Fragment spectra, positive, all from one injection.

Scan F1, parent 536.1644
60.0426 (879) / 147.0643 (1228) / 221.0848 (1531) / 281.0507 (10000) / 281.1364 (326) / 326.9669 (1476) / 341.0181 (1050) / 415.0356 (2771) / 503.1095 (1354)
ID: Reads as siloxane background ion. Retention time: 7.7 min.

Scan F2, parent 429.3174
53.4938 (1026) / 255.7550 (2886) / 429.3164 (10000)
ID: The ion is C22H46NaO6+. A better scan would help confirm this. Retention time: 7.8 min.

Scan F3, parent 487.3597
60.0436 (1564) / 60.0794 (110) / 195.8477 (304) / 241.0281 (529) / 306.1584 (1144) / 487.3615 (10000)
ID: Best ion formula, uncertain: C25H52NaO7+. A better scan would help confirm this. Retention time: 7.9 min.

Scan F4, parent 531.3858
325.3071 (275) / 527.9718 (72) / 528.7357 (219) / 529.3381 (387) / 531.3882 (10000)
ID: Best ion formula, uncertain: C27H56NaO8+. Another ion of the same compound would help confirm this. Retention time: 8.0 min.

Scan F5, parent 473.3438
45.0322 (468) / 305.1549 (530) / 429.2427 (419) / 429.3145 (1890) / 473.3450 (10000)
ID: Fragment formulas: 429.3145 C22H46NaO6+, 305.1549 C12H26NaO7+. [M+Na]+ of C24H50O7; probably Hexaethylene glycol monododecyl ether, CCCCCCCCCCCCOCCOCCOCCOCCOCCOCCO or a near isomer. Class: Organooxygen compounds. Retention time: 8.0 min.
Candidates for C24H50O7 [M+Na]+, with the chance of each: Hexaethylene glycol monododecyl ether, CCCCCCCCCCCCOCCOCCOCCOCCOCCOCCO (0.71); something else (0.29)

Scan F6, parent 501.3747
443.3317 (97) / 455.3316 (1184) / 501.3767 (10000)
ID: Losses from the precursor: C2H6O to 455.3316. [M+Na]+ of C26H54O7; a weak lead is 3,6,9,12,15,18-Hexaoxadotriacontan-1-ol, CCCCCCCCCCCCCCOCCOCCOCCOCCOCCOCCO or something close to it. A better scan would help confirm this. Retention time: 8.0 min.
Candidates for C26H54O7 [M+Na]+, with the chance of each: 3,6,9,12,15,18-Hexaoxadotriacontan-1-ol, CCCCCCCCCCCCCCOCCOCCOCCOCCOCCOCCO (0.66); something else (0.34)

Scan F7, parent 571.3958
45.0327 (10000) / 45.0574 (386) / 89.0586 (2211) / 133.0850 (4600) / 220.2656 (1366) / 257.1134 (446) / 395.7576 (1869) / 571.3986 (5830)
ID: By mass alone: 89.0586 C4H9O2+, 45.0327 C2H5O+. Often a marker: 89.0586 (polyethylene glycol unit); isomers are possible. Retention time: 8.2 min.

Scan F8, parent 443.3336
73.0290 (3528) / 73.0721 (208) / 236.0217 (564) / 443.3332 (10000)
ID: Best ion formula, uncertain: C23H48NaO6+. A better scan would help confirm this. Retention time: 8.2 min.
Candidates for C23H48O6 [M+Na]+, with the chance of each: 2-[2-[2-[2-(2-tridecoxyethoxy)ethoxy]ethoxy]ethoxy]ethanol, CCCCCCCCCCCCCOCCOCCOCCOCCOCCO (0.19); something else (0.81)

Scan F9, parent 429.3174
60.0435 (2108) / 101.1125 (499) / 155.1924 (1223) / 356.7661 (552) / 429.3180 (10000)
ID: Best ion formula, uncertain: C22H46NaO6+. A better scan would help confirm this. Retention time: 8.3 min.

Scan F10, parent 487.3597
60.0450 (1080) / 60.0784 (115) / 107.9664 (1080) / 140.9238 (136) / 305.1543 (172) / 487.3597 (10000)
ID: Best ion formula, uncertain: C25H52NaO7+. A better scan would help confirm this. Retention time: 8.4 min.

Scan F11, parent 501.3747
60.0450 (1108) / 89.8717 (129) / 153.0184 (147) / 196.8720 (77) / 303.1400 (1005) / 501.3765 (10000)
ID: Best ion formula, uncertain: C26H54NaO7+. A better scan would help confirm this. Retention time: 8.4 min.

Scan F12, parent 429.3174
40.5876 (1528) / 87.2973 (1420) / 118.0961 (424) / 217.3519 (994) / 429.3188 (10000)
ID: Best ion formula, uncertain: C22H46NaO6+. A better scan would help confirm this. Retention time: 8.5 min.

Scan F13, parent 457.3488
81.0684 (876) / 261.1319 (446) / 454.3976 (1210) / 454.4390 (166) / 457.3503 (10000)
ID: Best ion formula, uncertain: C24H50NaO6+. A better scan would help confirm this. Retention time: 8.6 min.

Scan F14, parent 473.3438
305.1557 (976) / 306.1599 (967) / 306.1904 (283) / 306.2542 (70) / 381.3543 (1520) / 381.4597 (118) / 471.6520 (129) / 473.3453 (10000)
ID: Best ion formula, uncertain: C24H50NaO7+. A better scan would help confirm this. Retention time: 8.6 min.

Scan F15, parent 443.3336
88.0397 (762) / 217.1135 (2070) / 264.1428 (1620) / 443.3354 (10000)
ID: Best ion formula, uncertain: C23H48NaO6+. A better scan would help confirm this. Retention time: 8.7 min.

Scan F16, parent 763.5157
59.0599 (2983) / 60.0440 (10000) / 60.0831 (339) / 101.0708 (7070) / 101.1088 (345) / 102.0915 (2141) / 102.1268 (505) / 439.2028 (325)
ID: By mass alone: 102.1268 C6H16N+, 101.0708 C4H9N2O+, 60.0440 C2H6NO+, 59.0599 C2H7N2+. Retention time: 8.8 min.

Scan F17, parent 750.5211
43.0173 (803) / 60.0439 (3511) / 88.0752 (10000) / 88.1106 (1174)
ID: By mass alone: 88.0752 C4H10NO+, 60.0439 C2H6NO+, 43.0173 C2H3O+. Retention time: 8.8 min.

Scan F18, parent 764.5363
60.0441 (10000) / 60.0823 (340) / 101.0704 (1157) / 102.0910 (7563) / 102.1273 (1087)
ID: By mass alone: 102.1273 C6H16N+, 101.0704 C4H9N2O+, 60.0441 C2H6NO+. Retention time: 8.8 min.

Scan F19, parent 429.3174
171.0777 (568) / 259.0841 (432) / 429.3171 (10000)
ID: Best ion formula, uncertain: C22H46NaO6+. A better scan would help confirm this. Retention time: 8.8 min.

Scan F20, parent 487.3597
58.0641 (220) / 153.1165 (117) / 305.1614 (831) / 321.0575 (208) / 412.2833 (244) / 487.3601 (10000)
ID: Best ion formula, uncertain: C25H52NaO7+. A better scan would help confirm this. Retention time: 8.9 min.

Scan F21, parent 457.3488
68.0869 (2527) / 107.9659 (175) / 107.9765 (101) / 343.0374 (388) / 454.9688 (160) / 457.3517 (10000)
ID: Best ion formula, uncertain: C24H50NaO6+. A better scan would help confirm this. Retention time: 8.9 min.

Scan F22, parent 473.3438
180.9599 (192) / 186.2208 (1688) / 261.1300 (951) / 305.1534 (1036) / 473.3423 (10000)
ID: Best ion formula, uncertain: C24H50NaO7+. A better scan would help confirm this. Retention time: 9.1 min.

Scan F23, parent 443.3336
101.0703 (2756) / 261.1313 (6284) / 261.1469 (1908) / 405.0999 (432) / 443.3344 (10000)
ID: Best ion formula, uncertain: C23H48NaO6+. A better scan would help confirm this. Retention time: 9.3 min.
Candidates for C23H48O6 [M+Na]+, with the chance of each: 2-[2-[2-[2-(2-tridecoxyethoxy)ethoxy]ethoxy]ethoxy]ethanol, CCCCCCCCCCCCCOCCOCCOCCOCCOCCO (0.21); CCCCCCCCC(CCCC)OCCOCCOCCOCCOCCO (0.05); CCCCCCCC(CCCCC)OCCOCCOCCOCCOCCO (0.04); CCCCCCCCCC(CCC)OCCOCCOCCOCCOCCO (0.03); something else (0.67)

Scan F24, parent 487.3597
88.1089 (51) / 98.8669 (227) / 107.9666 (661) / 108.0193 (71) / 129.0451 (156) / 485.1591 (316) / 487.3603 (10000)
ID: Best ion formula, uncertain: C25H52NaO7+. A better scan would help confirm this. Retention time: 9.3 min.

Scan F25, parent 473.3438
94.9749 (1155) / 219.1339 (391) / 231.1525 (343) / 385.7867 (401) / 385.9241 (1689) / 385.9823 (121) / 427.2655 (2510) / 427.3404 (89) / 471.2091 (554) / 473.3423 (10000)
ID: Best ion formula, uncertain: C24H50NaO7+. A better scan would help confirm this. Retention time: 9.5 min.

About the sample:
Sample origin: Thapsia garganica
Preparation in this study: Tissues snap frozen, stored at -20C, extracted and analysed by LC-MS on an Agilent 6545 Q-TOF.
Data set: Thapsia Chemical Defense
Repository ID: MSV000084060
